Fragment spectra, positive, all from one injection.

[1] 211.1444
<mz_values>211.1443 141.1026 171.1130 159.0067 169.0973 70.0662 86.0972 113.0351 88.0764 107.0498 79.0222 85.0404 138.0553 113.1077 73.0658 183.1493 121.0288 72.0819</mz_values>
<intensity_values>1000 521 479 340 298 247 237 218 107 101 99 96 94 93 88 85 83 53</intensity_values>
<assignment>"C11H19N2O2+ (precursor)" "C7H13N2O+ loss of C4H6O" "C8H15N2O2+ loss of C3H4" "" "C8H13N2O2+ loss of C3H6" "C4H8N+ loss of C7H11NO2" "C5H12N+ loss of C6H7NO2" "C4H5N2O2+ loss of C7H14" "C4H10NO+ loss of C7H9NO" "C7H7O+ loss of C4H12N2O" "" "C3H5N2O+ loss of C8H14O" "C7H8NO2+ loss of C4H11N" "C6H13N2+ loss of C5H6O2" "C4H9O+ loss of C7H10N2O" "C10H19N2O+ loss of CO" "" "C4H10N+ loss of C7H9NO2"</assignment>
Call: Best ion formula, uncertain: C11H19N2O2+. (p = 0.67). Retention 2.3 min.

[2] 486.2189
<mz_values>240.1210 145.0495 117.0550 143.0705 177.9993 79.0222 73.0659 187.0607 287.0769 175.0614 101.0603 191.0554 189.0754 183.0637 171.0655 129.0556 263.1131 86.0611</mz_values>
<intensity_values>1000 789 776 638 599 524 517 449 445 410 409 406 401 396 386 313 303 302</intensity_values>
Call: Fragments with one fitting formula: 129.0556 C6H9O3+, 117.0550 C5H9O3+, 86.0611 C4H8NO+, 73.0659 C4H9O+. No confident formula. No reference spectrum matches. Retention 2.3 min.

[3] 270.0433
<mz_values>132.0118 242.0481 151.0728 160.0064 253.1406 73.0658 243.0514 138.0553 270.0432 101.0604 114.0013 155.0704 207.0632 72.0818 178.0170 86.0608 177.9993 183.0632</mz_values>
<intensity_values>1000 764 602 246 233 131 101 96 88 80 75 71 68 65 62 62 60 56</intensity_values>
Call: Fragments with one fitting formula: 101.0604 C5H9O2+, 86.0608 C4H8NO+, 73.0658 C4H9O+. No confident formula. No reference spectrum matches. Retention 2.3 min.

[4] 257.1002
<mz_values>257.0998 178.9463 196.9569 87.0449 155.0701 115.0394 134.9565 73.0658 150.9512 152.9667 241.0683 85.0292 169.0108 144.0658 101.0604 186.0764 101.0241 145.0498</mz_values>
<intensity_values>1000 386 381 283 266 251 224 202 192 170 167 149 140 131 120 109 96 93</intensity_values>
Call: Fragments with one fitting formula: 115.0394 C5H7O3+, 101.0604 C5H9O2+, 101.0241 C4H5O3+, 87.0449 C4H7O2+, 85.0292 C4H5O2+, 73.0658 C4H9O+. No confident formula. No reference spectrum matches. Retention 2.3 min.

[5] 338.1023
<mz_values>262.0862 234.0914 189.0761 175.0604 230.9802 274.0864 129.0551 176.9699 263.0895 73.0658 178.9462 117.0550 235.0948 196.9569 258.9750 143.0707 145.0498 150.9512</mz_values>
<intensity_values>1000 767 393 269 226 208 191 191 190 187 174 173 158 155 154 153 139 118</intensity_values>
<assignment>"C17H12NO2+ loss of C2H4O3" "C16H12NO+ loss of C3H4O4" "" "" "" "C18H12NO2+ loss of CH2O2 + H2O" "C6H9O3+" "" "" "" "" "C5H9O3+" "" "" "" "" "C6H9O4+ loss of C13H7NO" ""</assignment>
Call: C19H16NO5+; most likely C19H15NO5 as [M+H]+. No structure assigned. (p = 0.87). Retention 2.3 min.

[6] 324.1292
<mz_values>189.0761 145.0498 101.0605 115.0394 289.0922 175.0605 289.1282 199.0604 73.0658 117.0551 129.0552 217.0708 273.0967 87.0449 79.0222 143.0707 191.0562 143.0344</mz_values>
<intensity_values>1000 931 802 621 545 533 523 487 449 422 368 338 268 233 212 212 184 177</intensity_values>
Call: Neutral losses: H2O + NH3 to 289.0922. Fragments with one fitting formula: 117.0551 C5H9O3+, 115.0394 C5H7O3+, 101.0605 C5H9O2+, 87.0449 C4H7O2+, 73.0658 C4H9O+. No confident formula. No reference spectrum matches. Retention 2.3 min.

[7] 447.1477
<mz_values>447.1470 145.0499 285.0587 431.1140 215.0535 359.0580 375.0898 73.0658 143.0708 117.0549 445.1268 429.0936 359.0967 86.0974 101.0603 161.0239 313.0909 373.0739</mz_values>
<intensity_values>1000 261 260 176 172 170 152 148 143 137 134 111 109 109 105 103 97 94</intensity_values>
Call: Fragments with one fitting formula: 117.0549 C5H9O3+, 86.0974 C5H12N+, 73.0658 C4H9O+. Often a marker: 86.0974 (leucine or isoleucine immonium); isomers are possible. No confident formula. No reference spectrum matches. Retention 2.3 min.

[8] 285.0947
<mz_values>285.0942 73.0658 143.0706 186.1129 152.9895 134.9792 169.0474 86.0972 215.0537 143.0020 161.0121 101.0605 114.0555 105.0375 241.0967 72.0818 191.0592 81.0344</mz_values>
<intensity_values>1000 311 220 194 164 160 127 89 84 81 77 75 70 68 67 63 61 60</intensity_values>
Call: Fragments with one fitting formula: 114.0555 C5H8NO2+, 101.0605 C5H9O2+, 81.0344 C5H5O+, 73.0658 C4H9O+, 72.0818 C4H10N+. No confident formula. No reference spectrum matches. Retention 2.4 min.

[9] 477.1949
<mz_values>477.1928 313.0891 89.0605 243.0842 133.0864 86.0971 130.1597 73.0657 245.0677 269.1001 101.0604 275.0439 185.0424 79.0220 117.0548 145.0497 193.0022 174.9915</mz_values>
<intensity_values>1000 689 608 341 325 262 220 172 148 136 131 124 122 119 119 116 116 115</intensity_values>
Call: Fragments with one fitting formula: 130.1597 C8H20N+, 117.0548 C5H9O3+, 101.0604 C5H9O2+, 89.0605 C4H9O2+, 86.0971 C5H12N+, 73.0657 C4H9O+. Often a marker: 89.0605 (polyethylene glycol unit), 86.0971 (leucine or isoleucine immonium); isomers are possible. No confident formula. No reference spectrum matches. Retention 2.4 min.

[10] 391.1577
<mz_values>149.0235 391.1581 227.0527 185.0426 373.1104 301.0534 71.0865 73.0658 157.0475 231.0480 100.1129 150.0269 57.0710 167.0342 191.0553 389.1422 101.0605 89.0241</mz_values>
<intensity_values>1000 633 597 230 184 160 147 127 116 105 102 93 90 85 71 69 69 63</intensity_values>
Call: Fragments with one fitting formula: 101.0605 C5H9O2+, 100.1129 C6H14N+, 89.0241 C3H5O3+, 73.0658 C4H9O+, 71.0865 C5H11+, 57.0710 C4H9+. No confident formula. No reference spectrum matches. Retention 2.4 min.

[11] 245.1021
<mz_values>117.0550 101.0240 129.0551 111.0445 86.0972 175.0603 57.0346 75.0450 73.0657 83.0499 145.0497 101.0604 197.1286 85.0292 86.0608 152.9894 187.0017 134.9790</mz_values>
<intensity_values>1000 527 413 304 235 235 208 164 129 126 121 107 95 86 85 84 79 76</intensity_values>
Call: Neutral losses: C6H10O5 to 83.0499. Fragments with one fitting formula: 117.0550 C5H9O3+, 101.0604 C5H9O2+, 101.0240 C4H5O3+, 86.0972 C5H12N+, 86.0608 C4H8NO+, 85.0292 C4H5O2+, 83.0499 C5H7O+, 75.0450 C3H7O2+, 73.0657 C4H9O+, 57.0346 C3H5O+. Often a marker: 86.0972 (leucine or isoleucine immonium); isomers are possible. No confident formula. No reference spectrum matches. Retention 2.4 min.

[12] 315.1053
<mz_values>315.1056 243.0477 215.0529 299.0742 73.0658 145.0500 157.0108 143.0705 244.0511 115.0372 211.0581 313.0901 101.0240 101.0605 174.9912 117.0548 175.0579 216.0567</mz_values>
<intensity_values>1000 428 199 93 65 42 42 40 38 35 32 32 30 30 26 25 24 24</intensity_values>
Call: Fragments with one fitting formula: 117.0548 C5H9O3+, 101.0605 C5H9O2+, 101.0240 C4H5O3+, 73.0658 C4H9O+. Candidate ion formulas, none certain: C12H20NaO8+ 0.30. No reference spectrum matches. Retention 2.4 min.

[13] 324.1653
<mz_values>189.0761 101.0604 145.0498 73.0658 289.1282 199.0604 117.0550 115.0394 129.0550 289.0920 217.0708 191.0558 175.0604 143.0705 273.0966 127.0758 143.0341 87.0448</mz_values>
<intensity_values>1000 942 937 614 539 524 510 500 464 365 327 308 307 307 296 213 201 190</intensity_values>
<assignment>"C8H13O5+ loss of C5H13NO3" "C5H9O2+" "C6H9O4+ loss of C7H17NO4" "C4H9O+" "C13H21O7+ loss of H2O + NH3" "" "C5H9O3+" "C5H7O3+" "C6H9O3+ loss of C7H17NO5" "" "" "C7H11O6+ loss of C6H15NO2" "C7H11O5+ loss of C6H15NO3" "" "" "C7H11O2+ loss of C6H15NO6" "C6H7O4+ loss of C7H19NO4" "C4H7O2+"</assignment>
Call: C13H26NO8+; most likely C13H22O8 as [M+NH4]+. No structure assigned. (p = 0.90). Retention 2.4 min.

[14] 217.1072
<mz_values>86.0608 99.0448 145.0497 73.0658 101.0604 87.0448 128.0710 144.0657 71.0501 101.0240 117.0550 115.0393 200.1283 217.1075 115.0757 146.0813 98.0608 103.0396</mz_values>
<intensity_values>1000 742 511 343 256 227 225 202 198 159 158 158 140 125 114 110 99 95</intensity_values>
<assignment>"" "C5H7O2+ loss of C5H10O3" "C6H9O4+ loss of C4H8O" "C4H9O+ loss of C6H8O4" "C5H9O2+ loss of C5H8O3" "C4H7O2+ loss of C6H10O3" "" "" "C4H7O+ loss of C6H10O4" "C4H5O3+ loss of C6H12O2" "C5H9O3+ loss of C5H8O2" "C5H7O3+ loss of C5H10O2" "" "C10H17O5+ (precursor)" "C6H11O2+ loss of C4H6O3" "" "" "C4H7O3+ loss of C6H10O2"</assignment>
Call: Best ion formula, uncertain: C10H17O5+. The call may need more than this one scan. (p = 0.69). Retention 2.4 min.

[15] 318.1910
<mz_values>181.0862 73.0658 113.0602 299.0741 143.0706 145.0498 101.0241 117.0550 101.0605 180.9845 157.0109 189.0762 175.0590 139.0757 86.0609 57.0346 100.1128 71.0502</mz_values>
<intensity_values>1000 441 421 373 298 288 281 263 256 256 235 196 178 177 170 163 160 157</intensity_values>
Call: Fragments with one fitting formula: 117.0550 C5H9O3+, 101.0605 C5H9O2+, 101.0241 C4H5O3+, 100.1128 C6H14N+, 86.0609 C4H8NO+, 73.0658 C4H9O+, 71.0502 C4H7O+, 57.0346 C3H5O+. Candidate ion formulas, none certain: C15H28NO6+ 0.34. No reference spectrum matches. Retention 2.4 min.

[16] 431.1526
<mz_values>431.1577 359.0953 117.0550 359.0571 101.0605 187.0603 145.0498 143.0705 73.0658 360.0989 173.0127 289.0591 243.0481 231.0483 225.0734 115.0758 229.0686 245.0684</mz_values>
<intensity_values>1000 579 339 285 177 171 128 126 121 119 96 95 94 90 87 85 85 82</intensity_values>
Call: Fragments with one fitting formula: 117.0550 C5H9O3+, 101.0605 C5H9O2+, 73.0658 C4H9O+. No confident formula. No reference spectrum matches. Retention 2.4 min.

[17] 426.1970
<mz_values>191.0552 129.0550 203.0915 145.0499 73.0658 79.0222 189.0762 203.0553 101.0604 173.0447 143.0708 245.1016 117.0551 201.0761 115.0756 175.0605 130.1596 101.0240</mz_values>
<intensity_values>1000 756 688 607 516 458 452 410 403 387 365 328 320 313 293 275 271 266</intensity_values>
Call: Fragments with one fitting formula: 130.1596 C8H20N+, 117.0551 C5H9O3+, 101.0604 C5H9O2+, 101.0240 C4H5O3+, 73.0658 C4H9O+. No confident formula. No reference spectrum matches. Retention 2.4 min.

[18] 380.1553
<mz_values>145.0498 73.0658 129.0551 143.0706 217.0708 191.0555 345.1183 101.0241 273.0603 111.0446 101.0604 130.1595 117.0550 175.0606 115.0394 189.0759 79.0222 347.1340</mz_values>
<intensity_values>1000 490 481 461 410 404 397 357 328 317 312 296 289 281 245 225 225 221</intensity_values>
<assignment>"C6H9O4+" "C4H9O+" "C6H9O3+" "" "C9H13O6+ loss of C6H13NO4" "C7H11O6+ loss of C8H15NO4" "C15H21O9+ loss of H2O + NH3" "C4H5O3+" "" "C6H7O2+" "C5H9O2+" "" "C5H9O3+" "C7H11O5+" "C5H7O3+" "C8H13O5+ loss of C7H13NO5" "" ""</assignment>
Call: Best ion formula, uncertain: C15H26NO10+. (p = 0.72). Retention 2.4 min.

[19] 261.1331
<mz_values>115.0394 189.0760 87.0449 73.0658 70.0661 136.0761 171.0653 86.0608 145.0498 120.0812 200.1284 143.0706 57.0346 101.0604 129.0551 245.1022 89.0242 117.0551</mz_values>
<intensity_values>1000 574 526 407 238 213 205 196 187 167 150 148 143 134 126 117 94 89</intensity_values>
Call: Fragments with one fitting formula: 120.0812 C8H10N+, 117.0551 C5H9O3+, 115.0394 C5H7O3+, 101.0604 C5H9O2+, 89.0242 C3H5O3+, 87.0449 C4H7O2+, 86.0608 C4H8NO+, 73.0658 C4H9O+, 70.0661 C4H8N+, 57.0346 C3H5O+. Often a marker: 120.0812 (phenylalanine immonium), 70.0661 (proline immonium); isomers are possible. No confident formula. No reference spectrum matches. Retention 2.4 min.

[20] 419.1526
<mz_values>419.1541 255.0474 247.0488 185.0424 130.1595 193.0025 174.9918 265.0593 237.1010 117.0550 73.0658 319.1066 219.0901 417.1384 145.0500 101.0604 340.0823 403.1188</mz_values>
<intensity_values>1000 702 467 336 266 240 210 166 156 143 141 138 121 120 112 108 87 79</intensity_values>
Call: Best ion formula, uncertain: C16H28NaO11+. Another ion of the same compound would help confirm this. Retention 2.4 min.

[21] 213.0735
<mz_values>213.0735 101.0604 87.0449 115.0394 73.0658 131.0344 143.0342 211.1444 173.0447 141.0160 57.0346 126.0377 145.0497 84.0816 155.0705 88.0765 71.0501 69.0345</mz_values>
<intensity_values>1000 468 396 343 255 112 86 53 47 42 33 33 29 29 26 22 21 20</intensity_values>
<assignment>"C8H14NaO5+ (precursor)" "C5H9O2+ loss of C3H5NaO3" "C4H7O2+ loss of C4H7NaO3" "C5H7O3+ loss of C3H7NaO2" "C4H9O+ loss of C4H5NaO4" "C5H7O4+ loss of C3H7NaO" "C6H7O4+ loss of C2H7NaO" "" "" "C4H6NaO4+ loss of C4H8O" "C3H5O+ loss of C5H9NaO4" "" "C6H9O4+ loss of C2H5NaO" "" "C8H11O3+ loss of H3NaO2" "" "C4H7O+ loss of C4H7NaO4" "C4H5O+ loss of C4H9NaO4"</assignment>
Call: Best ion formula, uncertain: C8H14NaO5+. The call may need more than this one scan. (p = 0.64). Retention 2.4 min.

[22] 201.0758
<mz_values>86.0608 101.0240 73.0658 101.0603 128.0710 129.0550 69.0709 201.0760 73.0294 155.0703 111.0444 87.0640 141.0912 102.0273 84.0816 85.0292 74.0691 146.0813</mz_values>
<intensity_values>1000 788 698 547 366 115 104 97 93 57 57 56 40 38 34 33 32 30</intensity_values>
<assignment>"" "C4H5O3+ loss of C5H8O2" "C4H9O+ loss of C5H4O4" "C5H9O2+ loss of C4H4O3" "" "C6H9O3+ loss of C3H4O2" "C5H9+ loss of C4H4O5" "C9H13O5+ (precursor)" "C3H5O2+ loss of C6H8O3" "C8H11O3+ loss of CH2O2" "C6H7O2+ loss of C3H6O3" "" "" "" "" "" "" ""</assignment>
Call: Best ion formula, uncertain: C9H13O5+. A better scan would help confirm this. (p = 0.80). Retention 2.4 min.

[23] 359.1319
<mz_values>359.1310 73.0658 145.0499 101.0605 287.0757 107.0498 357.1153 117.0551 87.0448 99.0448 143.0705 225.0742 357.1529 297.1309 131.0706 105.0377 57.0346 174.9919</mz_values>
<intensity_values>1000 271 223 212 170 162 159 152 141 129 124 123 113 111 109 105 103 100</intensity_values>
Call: Fragments with one fitting formula: 117.0551 C5H9O3+, 101.0605 C5H9O2+, 99.0448 C5H7O2+, 87.0448 C4H7O2+, 73.0658 C4H9O+, 57.0346 C3H5O+. No confident formula. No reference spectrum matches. Retention 2.4 min.

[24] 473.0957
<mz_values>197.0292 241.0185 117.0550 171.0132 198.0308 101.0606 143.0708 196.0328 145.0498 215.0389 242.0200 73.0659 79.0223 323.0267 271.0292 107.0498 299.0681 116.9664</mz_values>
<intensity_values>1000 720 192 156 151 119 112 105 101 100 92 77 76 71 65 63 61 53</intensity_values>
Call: Fragments with one fitting formula: 117.0550 C5H9O3+, 107.0498 C7H7O+, 101.0606 C5H9O2+, 73.0659 C4H9O+. No confident formula. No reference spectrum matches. Retention 2.4 min.

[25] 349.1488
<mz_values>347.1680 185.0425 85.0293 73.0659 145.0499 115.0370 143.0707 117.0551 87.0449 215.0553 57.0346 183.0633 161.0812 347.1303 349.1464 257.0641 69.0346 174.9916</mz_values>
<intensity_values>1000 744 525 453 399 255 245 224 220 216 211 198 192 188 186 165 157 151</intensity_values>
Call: Best ion formula, uncertain: C15H25O9+. Retention 2.4 min.

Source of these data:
Species: Fusarium fujikuroi
MS platform: Q Exactive
Medium: high-nitrogen ICI medium (60 mM NH4NO3)
Treatment: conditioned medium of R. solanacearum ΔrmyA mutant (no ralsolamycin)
Material: culture extract
Project: Fusarium
MassIVE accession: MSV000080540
